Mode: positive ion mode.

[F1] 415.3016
mz 81.0701 y 2 ion C6H9+
mz 84.1152 y 1
mz 115.0366 y 36 ion C3H8NaO3+
mz 117.8661 y 1
mz 136.1205 y 1
mz 290.0687 y 2
mz 397.3112 y 2
mz 415.3029 y 100 ion C21H44NaO6+ (precursor)
-> Ion formula probably C21H44NaO6+. A better scan would help confirm this. Retention 6.4 min.

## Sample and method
Species: Rattus
Mass spectrometer: Q Exactive
Study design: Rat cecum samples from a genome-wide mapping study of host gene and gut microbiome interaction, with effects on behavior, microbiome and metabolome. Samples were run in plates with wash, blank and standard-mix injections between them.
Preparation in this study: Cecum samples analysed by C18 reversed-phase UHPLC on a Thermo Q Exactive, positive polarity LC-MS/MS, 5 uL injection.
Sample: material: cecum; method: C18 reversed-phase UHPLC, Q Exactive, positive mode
Dataset: SEED - Rat Cecum
Tags: SEED, CMI, rat, cecum
Repository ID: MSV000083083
